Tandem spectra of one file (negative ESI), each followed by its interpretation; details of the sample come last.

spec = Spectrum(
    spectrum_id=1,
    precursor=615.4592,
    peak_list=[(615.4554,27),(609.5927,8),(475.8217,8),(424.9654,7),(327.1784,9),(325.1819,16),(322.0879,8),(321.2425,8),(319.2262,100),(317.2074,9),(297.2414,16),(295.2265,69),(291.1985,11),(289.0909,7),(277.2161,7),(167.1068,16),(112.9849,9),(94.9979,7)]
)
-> Formula candidates: C33H63N2O8- (77% of fragment height). Retention time: 1.9 min. Energy setting: 35.

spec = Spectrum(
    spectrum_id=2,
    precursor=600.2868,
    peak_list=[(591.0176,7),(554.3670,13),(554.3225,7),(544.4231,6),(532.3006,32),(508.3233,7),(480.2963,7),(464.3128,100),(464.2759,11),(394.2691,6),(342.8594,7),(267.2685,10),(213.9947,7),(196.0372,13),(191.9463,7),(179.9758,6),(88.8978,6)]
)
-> Formula candidates: C29H48NO8P2- (71% of fragment height). Retention time: 3.1 min. Energy setting: 35.

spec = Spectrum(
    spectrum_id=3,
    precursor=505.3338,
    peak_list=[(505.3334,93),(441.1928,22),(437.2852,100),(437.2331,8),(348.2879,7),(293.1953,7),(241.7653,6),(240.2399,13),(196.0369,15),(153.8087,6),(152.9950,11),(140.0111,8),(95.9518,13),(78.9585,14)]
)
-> Formula candidates: C26H50O7P- (60% of fragment height). Retention time: 2.6 min. Energy setting: 35.

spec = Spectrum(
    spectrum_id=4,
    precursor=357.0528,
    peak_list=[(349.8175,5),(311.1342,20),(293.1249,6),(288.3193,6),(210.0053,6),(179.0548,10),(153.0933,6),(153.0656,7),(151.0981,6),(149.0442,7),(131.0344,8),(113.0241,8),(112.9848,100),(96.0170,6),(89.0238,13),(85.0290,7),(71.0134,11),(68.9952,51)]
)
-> Not annotated. The spectrum may be mixed. Retention time: 1.6 min. Energy setting: 35.

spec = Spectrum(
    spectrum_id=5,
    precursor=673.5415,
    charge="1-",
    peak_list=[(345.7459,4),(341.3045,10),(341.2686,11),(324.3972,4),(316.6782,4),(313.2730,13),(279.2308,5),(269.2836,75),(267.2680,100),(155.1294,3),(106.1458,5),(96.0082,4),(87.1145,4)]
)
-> Formula candidates: C42H73O6- (69% of fragment height); C43H69N4O2- (77% of fragment height). Top candidate: [M-H]- of C42H74O6. Under C42H73O6-: peaks explained: 341.3045 C21H41O3-, 341.2686 C20H37O4-, 313.2730 C19H37O3-, 279.2308 C18H31O2-, 269.2836 C18H37O-, 267.2680 C18H35O-. Retention time: 2.5 min. Energy setting: 35.

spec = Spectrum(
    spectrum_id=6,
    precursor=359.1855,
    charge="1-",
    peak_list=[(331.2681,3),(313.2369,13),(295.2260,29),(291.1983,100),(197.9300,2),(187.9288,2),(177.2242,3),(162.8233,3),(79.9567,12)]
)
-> Formula candidates: C21H27O5- (33% of fragment height). Retention time: 1.9 min. Energy setting: 35.

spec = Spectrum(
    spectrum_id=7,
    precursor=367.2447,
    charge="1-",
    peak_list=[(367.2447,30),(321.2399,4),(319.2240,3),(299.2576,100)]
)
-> No confident match or formula. Retention time: 2.1 min. Energy setting: 35.

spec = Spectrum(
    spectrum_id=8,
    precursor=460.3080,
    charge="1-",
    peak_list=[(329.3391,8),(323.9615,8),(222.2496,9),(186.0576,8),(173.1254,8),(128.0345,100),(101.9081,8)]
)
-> Formula candidates: C24H46NO5S- (58% of fragment height). Retention time: 1.5 min. Energy setting: 35.

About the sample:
Organism or sample type: Homo sapiens
Mass spectrometer: Obitrap ID-X Tribrid
Sample: material: tibial bone; method: HILIC, negative ESI, metabolomics; decomposition stage: Fresh; clinical group: deceased body donor; time: 2-10 days (fresh, pre-placement)
Study: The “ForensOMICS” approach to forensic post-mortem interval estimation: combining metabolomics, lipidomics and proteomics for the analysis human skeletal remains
